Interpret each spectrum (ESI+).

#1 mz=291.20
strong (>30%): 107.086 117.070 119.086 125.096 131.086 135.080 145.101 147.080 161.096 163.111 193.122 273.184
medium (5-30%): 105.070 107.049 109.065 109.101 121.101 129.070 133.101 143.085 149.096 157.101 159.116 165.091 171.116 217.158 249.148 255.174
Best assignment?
No confident formula. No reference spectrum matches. Retention time: 248 s.

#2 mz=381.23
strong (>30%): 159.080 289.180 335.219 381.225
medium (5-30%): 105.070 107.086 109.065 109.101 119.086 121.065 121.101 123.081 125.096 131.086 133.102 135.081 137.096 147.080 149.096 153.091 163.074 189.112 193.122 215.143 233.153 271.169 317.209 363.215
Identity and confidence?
Small ions: 135.081 C9H11O+, 125.096 C8H13O+, 109.101 C8H13+. No confident formula. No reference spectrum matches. Retention time: 248 s.

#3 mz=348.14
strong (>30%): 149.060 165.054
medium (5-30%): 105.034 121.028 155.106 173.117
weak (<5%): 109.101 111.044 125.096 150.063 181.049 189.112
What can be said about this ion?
Small ions: 173.117 C9H17O3+, 155.106 C9H15O2+. No confident formula. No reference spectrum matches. Retention time: 248 s.

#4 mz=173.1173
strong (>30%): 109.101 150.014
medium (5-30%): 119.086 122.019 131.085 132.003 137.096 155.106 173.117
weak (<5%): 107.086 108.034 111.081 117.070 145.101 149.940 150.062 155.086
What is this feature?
Small ions: 155.106 C9H15O2+, 109.101 C8H13+. No confident formula. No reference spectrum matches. Retention time: 248 s.

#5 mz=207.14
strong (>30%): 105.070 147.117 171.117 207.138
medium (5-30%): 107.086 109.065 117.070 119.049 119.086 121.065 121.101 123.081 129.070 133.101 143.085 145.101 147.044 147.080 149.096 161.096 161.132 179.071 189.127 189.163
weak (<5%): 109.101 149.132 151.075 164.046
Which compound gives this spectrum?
Small ions: 119.086 C9H11+, 107.086 C8H11+, 105.070 C8H9+. No confident formula. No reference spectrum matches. Retention time: 249 s.

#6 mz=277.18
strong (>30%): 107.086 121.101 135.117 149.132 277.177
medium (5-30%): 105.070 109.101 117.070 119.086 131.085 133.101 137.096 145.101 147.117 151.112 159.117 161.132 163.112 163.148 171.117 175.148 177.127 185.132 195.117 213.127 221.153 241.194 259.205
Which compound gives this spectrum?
Small ions: 149.132 C11H17+, 135.117 C10H15+, 107.086 C8H11+. No confident formula. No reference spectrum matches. Retention time: 249 s.

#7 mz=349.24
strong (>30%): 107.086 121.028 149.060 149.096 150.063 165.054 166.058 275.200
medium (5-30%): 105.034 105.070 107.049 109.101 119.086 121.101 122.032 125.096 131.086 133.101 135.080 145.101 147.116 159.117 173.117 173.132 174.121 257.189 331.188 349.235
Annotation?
Small ions: 149.096 C10H13O+, 125.096 C8H13O+, 107.086 C8H11+. No confident formula. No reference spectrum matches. Retention time: 249 s.

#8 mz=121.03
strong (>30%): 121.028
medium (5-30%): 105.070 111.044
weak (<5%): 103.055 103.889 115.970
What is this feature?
No confident formula. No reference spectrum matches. Retention time: 250 s.

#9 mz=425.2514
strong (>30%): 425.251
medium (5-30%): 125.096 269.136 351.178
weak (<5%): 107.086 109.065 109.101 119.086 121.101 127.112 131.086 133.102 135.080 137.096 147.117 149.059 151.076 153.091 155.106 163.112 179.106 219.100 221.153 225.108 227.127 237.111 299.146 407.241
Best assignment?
Small ions: 163.112 C11H15O+, 125.096 C8H13O+, 107.086 C8H11+. No confident formula. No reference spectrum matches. Retention time: 252 s.

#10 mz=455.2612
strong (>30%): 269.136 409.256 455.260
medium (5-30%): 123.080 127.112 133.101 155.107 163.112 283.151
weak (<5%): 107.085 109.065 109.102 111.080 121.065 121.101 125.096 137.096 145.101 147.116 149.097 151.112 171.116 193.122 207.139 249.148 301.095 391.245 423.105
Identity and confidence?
Small ions: 155.107 C9H15O2+, 133.101 C10H13+, 127.112 C8H15O+. No confident formula. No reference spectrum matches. Retention time: 252 s.

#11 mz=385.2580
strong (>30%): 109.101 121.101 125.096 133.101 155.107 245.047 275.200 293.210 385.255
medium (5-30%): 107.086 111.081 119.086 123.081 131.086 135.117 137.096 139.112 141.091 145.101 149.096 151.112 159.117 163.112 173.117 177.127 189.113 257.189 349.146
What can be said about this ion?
Small ions: 155.107 C9H15O2+, 125.096 C8H13O+, 109.101 C8H13+. No confident formula. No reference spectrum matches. Retention time: 252 s.

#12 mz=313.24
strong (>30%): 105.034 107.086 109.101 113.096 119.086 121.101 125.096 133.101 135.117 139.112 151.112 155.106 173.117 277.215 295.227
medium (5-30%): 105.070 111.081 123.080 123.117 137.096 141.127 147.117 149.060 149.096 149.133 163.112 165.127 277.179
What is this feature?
Small ions: 135.117 C10H15+, 109.101 C8H13+, 107.086 C8H11+. No confident formula. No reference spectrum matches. Retention time: 252 s.

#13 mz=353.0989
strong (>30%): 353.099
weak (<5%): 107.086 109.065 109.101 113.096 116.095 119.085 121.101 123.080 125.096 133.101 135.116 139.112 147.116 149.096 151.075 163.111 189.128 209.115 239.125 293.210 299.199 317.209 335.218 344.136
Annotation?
Small ions: 135.116 C10H15+, 109.101 C8H13+, 107.086 C8H11+. No confident formula. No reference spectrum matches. Retention time: 253 s.

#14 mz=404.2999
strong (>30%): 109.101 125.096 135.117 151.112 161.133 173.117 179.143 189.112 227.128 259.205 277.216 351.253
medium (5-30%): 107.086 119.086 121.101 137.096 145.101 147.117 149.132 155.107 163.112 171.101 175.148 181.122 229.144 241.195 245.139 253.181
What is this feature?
Small ions: 173.117 C9H17O3+, 151.112 C10H15O+, 125.096 C8H13O+. No confident formula. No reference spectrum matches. Retention time: 254 s.

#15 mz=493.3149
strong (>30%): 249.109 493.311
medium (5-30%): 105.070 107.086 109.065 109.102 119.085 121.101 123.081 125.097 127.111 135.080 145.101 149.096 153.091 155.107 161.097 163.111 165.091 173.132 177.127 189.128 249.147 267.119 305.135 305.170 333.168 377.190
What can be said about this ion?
Small ions: 125.097 C8H13O+, 109.102 C8H13+, 109.065 C7H9O+. No confident formula. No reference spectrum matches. Retention time: 254 s.

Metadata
The study covers: Homo sapiens, Felis catus
Acquired on: qExactive
Extract: 70% methanol swab extract
Method: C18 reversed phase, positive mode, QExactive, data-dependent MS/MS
Study: Fermentation Festival Samples GNPS
Repository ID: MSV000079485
